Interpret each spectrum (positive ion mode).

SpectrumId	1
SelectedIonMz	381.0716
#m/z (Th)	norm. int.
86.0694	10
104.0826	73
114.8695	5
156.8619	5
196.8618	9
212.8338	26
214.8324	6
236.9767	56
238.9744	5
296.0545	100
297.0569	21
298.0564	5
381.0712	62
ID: Reads as inorganic or metal-containing ion. This scan alone may not settle the call. Confidence 0.78. Observed at 0.2 min.

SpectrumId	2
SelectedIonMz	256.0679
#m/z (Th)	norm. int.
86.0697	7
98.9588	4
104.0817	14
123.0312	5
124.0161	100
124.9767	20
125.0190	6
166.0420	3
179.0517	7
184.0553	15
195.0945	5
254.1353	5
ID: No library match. Candidate ion formulas, none certain: C8H10N5O5+, score 0.08. By mass alone: 104.0817 C3H10N3O+. Observed at 0.4 min.

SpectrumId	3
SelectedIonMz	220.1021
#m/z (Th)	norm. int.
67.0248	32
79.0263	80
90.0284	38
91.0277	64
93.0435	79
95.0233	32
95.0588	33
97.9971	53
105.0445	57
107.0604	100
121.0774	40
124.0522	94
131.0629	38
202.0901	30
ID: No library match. Formula: undetermined. Mass differences fit H2O to 202.0901. Observed at 0.6 min.

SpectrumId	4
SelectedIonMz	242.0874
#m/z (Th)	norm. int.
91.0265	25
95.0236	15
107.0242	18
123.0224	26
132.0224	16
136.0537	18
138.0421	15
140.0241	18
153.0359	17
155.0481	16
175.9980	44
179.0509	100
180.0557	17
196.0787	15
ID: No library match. Formula: undetermined. By mass alone: 95.0236 C4H3N2O+. Observed at 0.6 min.

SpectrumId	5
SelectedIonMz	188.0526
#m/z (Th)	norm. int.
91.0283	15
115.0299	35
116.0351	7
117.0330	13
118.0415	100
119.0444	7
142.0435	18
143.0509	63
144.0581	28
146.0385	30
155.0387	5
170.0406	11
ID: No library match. Formula: undetermined. Mass differences fit H2O to 170.0406. By mass alone: 91.0283 C5H3N2+. Observed at 0.7 min.

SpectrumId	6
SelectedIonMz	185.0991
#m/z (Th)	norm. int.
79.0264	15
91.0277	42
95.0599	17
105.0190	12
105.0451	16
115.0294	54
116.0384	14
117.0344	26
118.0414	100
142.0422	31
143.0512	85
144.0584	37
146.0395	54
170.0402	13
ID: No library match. Formula: undetermined. Mass differences fit C3H6 to 143.0512. Observed at 0.7 min.

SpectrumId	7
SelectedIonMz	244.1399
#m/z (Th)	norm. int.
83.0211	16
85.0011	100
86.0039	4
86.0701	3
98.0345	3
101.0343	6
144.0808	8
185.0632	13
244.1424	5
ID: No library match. Formula: undetermined. By mass alone: 101.0343 C3H5N2O2+. Observed at 0.8 min.

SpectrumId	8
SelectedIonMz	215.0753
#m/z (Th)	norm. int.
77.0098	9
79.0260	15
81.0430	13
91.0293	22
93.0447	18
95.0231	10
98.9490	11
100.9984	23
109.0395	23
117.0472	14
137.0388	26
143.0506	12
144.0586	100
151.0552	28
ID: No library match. Formula: undetermined. By mass alone: 95.0231 C4H3N2O+. Observed at 1.3 min.

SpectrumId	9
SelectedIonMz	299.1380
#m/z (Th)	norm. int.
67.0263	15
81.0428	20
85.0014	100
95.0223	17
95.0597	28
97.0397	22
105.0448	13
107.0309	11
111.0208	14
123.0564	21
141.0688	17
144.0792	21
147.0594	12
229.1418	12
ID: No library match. Formula: undetermined. By mass alone: 105.0448 C6H5N2+, 97.0397 C4H5N2O+, 95.0597 C5H7N2+. Observed at 1.5 min.

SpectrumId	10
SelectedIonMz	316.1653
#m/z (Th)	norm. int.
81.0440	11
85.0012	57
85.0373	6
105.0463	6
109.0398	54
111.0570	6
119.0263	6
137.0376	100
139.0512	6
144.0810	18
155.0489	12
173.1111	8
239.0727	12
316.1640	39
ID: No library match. Formula: undetermined. By mass alone: 144.0810 C10H10N+, 109.0398 C5H5N2O+, 81.0440 C4H5N2+. Observed at 1.7 min.

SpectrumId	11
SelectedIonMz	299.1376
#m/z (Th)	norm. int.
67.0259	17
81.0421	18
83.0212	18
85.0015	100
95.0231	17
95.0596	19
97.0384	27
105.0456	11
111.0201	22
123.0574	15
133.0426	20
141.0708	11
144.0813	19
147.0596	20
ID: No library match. Formula: undetermined. By mass alone: 144.0813 C10H10N+, 95.0596 C5H7N2+, 95.0231 C4H3N2O+. Observed at 2.1 min.

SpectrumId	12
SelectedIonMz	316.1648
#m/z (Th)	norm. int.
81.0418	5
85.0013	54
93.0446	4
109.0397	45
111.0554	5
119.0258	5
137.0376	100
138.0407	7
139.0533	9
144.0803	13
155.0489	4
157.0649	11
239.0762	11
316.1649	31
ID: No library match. Formula: undetermined. By mass alone: 144.0803 C10H10N+, 111.0554 C5H7N2O+, 109.0397 C5H5N2O+. Observed at 2.1 min.

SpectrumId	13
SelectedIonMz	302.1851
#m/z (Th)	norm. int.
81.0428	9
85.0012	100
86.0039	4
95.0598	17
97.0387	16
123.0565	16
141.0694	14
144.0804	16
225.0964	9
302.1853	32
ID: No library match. Formula: undetermined. By mass alone: 144.0804 C10H10N+, 141.0694 C11H9+, 97.0387 C4H5N2O+, 95.0598 C5H7N2+. Observed at 2.2 min.

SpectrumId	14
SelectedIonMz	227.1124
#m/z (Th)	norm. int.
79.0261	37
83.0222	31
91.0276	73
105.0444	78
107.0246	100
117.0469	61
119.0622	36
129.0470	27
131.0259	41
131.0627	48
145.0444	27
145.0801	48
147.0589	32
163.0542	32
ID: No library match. Formula: undetermined. By mass alone: 105.0444 C6H5N2+. Observed at 2.3 min.

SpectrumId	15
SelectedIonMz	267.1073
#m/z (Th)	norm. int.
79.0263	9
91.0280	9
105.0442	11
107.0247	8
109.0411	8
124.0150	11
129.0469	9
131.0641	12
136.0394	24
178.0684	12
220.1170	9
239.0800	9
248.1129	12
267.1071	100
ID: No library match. Formula: undetermined. By mass alone: 105.0442 C6H5N2+. Observed at 2.4 min.

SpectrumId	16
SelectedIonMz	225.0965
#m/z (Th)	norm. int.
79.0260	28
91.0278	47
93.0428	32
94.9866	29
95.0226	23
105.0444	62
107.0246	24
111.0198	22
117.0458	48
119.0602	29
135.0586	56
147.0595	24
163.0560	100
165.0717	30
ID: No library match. Formula: undetermined. By mass alone: 119.0602 C7H7N2+, 105.0444 C6H5N2+. Observed at 2.4 min.

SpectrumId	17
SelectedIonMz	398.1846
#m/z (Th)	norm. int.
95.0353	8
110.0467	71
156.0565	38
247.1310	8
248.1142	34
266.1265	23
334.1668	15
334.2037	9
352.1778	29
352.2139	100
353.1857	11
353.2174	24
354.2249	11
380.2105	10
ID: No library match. Formula: undetermined. Mass differences fit CH2O2 to 352.1778, CH2O2 + H2O to 334.1668. Observed at 2.5 min.

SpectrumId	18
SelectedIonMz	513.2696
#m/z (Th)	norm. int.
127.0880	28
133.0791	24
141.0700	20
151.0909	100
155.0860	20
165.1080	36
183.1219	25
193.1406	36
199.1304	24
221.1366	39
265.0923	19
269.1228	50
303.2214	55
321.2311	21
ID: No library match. Formula: undetermined. By mass alone: 155.0860 C12H11+, 141.0700 C11H9+. Observed at 2.5 min.

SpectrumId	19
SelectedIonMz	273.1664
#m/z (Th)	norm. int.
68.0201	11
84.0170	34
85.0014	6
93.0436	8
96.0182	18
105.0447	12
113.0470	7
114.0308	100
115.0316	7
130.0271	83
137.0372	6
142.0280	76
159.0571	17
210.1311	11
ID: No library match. Formula: undetermined. Observed at 2.6 min.

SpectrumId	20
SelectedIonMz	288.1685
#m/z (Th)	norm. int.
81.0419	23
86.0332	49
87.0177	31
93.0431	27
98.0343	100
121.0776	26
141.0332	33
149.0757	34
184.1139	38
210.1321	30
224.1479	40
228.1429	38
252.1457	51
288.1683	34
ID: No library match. Formula: undetermined. Mass differences fit 2 H2O to 252.1457. By mass alone: 98.0343 C3H4N3O+. Observed at 2.6 min.

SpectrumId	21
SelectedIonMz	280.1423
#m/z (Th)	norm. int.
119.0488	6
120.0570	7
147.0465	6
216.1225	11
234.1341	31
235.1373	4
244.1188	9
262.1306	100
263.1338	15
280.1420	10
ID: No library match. Formula: undetermined. Mass differences fit H2O to 262.1306. Observed at 2.6 min.

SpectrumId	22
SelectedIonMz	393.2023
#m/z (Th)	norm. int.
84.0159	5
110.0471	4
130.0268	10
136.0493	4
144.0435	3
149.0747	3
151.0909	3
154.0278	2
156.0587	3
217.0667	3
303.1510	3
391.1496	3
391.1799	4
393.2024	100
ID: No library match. Formula: undetermined. Observed at 2.6 min.

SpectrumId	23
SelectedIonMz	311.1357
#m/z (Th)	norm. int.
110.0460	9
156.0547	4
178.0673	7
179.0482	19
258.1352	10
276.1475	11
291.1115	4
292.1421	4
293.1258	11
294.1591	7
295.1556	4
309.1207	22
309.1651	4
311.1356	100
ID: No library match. Formula: undetermined. Observed at 2.7 min.

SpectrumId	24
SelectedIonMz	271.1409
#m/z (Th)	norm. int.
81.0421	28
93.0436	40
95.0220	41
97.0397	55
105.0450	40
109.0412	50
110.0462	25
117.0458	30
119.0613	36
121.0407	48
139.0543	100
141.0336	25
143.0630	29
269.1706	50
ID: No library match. Formula: undetermined. By mass alone: 105.0450 C6H5N2+, 97.0397 C4H5N2O+. Observed at 2.7 min.

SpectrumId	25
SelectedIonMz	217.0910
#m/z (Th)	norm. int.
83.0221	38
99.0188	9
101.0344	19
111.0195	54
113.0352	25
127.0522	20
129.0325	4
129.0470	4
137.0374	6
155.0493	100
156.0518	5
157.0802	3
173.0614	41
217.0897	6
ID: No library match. Formula: undetermined. By mass alone: 101.0344 C3H5N2O2+. Observed at 2.8 min.

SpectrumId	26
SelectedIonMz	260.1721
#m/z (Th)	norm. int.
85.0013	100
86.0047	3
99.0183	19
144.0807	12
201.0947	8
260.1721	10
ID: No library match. Formula: undetermined. By mass alone: 99.0183 C3H3N2O2+. Observed at 2.8 min.

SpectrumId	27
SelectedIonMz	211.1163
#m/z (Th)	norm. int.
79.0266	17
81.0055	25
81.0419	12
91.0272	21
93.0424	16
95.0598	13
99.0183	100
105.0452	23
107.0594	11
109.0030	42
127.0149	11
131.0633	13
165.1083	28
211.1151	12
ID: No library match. Formula: undetermined. Observed at 2.9 min.

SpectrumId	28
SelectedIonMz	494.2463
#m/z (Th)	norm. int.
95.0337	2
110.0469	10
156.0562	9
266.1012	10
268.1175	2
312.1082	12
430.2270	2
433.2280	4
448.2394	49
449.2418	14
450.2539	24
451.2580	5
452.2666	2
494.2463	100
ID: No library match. Formula: undetermined. Mass differences fit CO2 to 450.2539, CH2O2 to 448.2394. Observed at 2.9 min.

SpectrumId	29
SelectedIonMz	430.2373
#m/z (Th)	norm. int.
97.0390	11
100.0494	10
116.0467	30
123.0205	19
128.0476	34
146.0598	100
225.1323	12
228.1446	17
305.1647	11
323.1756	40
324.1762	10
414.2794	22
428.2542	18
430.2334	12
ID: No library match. Formula: undetermined. By mass alone: 97.0390 C4H5N2O+. Observed at 3.0 min.

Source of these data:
Organism or sample type: Cantharellus cascadensis
Mass spectrometer: impact HD
Setting: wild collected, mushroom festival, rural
Material: mushroom fruiting body tissue
Extract: methanol
Project: Mount Pisgah Mushrooms 2019 Samples
Repository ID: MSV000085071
